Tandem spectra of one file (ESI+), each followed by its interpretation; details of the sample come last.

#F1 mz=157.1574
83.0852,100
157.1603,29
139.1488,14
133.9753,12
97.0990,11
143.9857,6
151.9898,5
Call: [M+H]+ of C10H20O; best candidate, uncertain: Menthol(-), CC1CCC(C(C)C)C(O)C1. RT = 299 s.
Structure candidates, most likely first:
52% Menthol(-), CC1CCC(C(C)C)C(O)C1 as [M+H]+
4% 2,7-dimethyloctane-2,7-diol, CC(C)(O)CCCCC(C)(C)O as [M+H-H2O]+
3% Carvomenthol, CC(C)C1CCC(C)C(O)C1 as [M+H]+
41% other
Peaks:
m/z 83.0852 C6H11+ loss of C4H10O
m/z 139.1488 C10H19+ loss of H2O
m/z 157.1603 C10H21O+ precursor

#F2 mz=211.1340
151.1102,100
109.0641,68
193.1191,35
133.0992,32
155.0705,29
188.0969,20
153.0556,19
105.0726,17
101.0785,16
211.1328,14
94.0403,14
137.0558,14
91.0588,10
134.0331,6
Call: C12H19O3+; most likely C12H18O3 as [M+H]+. No structure assigned. RT = 226 s.
Structure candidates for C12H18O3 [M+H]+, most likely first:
34% Jasmonic acid, CCC=CCC1C(=O)CCC1CC(=O)O
6% Botryosphaerinone, CCC=CCC1CC(=O)CC1CC(=O)O
60% other
Peaks:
m/z 109.0641 C7H9O+ loss of C5H10O2
m/z 151.1102 C10H15O+ loss of C2H4O2
m/z 153.0556 C8H9O3+ loss of C4H10
m/z 155.0705 C8H11O3+ loss of C4H8
m/z 211.1328 C12H19O3+ precursor

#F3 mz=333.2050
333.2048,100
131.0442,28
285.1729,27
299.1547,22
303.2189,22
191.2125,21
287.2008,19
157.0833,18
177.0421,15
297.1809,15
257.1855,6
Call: Ion formula probably C20H29O4+. A better scan would help confirm this. RT = 293 s

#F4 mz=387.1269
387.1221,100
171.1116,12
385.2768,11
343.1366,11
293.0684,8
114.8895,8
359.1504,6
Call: Ion formula probably C15H24NaO10+. A better scan would help confirm this. RT = 128 s

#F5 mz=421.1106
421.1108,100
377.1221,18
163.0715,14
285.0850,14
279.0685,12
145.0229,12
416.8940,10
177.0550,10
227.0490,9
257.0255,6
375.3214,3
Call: Ion formula probably C18H22NaO10+. RT = 194 s.
Structure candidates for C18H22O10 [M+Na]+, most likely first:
16% COc1cc(C=CC(=O)OC2C(O)OC(CO)C(O)C2OC(C)=O)ccc1O
84% other
Peaks:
m/z 163.0715 C8H12NaO2+
m/z 177.0550 C10H9O3+
m/z 257.0255 C8H10NaO8+ loss of C10H12O2
m/z 377.1221 C17H22NaO8+ loss of CO2
m/z 421.1108 C18H22NaO10+ precursor

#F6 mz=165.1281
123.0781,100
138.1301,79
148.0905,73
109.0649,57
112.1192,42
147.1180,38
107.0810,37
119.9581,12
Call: Neutral losses: H2O to 147.1180, C4H8 to 109.0649. No formula scored well. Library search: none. RT = 276 s

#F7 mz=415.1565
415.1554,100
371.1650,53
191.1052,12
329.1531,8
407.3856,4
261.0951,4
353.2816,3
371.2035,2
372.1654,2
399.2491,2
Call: Neutral losses: CO2 to 371.1650. Tentative formulas, best first: C14H27N2O12+ (66% of fragment height). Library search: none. RT = 189 s

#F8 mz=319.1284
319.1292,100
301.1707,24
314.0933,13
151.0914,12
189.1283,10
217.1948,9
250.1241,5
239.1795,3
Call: Ion formula probably C19H20NaO3+. This ion alone may not settle the call. RT = 317 s

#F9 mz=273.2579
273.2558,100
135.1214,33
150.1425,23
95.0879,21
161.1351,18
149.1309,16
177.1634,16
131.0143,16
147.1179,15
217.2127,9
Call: Composition C20H33+; not identified further. RT = 280 s

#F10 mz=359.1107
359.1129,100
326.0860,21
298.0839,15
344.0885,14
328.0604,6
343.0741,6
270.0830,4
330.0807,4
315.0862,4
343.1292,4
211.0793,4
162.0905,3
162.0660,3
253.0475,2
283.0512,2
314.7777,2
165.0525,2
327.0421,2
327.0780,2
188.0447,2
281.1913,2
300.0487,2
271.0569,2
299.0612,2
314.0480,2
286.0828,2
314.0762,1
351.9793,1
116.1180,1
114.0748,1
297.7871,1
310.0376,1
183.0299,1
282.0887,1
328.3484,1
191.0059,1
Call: C19H19O7+; most likely C19H18O7 as [M+H]+. No structure assigned. RT = 291 s

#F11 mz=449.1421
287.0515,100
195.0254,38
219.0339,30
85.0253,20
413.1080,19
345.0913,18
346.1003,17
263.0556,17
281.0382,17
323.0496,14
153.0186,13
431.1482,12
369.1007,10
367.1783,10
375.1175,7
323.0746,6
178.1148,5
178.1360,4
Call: Composition C22H25O10+; not identified further. A better scan would help confirm this. Some main peaks are unassigned, so the spectrum may be mixed. RT = 180 s

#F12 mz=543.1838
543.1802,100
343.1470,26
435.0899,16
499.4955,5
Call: Ion formula probably C26H32NaO11+. RT = 162 s

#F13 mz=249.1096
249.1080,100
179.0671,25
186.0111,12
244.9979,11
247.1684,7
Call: Ion formula probably C12H18NaO4+. RT = 200 s

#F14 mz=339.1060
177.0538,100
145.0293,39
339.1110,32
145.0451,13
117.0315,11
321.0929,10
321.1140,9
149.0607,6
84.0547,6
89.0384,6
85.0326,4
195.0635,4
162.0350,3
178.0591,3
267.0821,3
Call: C16H19O8+; most likely C16H20O9 as [M+H-H2O]+. No structure assigned. A better scan would help confirm this. RT = 205 s.
Peaks:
m/z 89.0384 C7H5+
m/z 145.0293 C9H5O2+ loss of C7H14O6
m/z 149.0607 C9H9O2+ loss of C7H10O6
m/z 177.0538 C10H9O3+ loss of C6H10O5
m/z 339.1110 C16H19O8+ precursor

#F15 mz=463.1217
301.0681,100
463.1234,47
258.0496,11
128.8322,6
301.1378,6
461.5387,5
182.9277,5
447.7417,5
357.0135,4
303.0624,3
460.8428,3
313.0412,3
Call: Ion formula probably C22H23O11+. RT = 219 s.
Peaks:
m/z 301.0681 C16H13O6+ loss of C6H10O5
m/z 463.1234 C22H23O11+ precursor

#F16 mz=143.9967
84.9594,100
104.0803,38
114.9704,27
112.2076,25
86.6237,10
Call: Ion formula probably C3H8Cl2NO+. This ion alone may not settle the call. RT = 91 s.
Peaks:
m/z 84.9594 CH3Cl2+ loss of C2H5NO
m/z 114.9704 C2H5Cl2O+ loss of CH3N

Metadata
Sample origin: Rosmarinus officinalis
MS platform: Maxis II qTOF
Method: Maxis II qTOF
Setting: plant zone 2
Material: leaf
Dataset: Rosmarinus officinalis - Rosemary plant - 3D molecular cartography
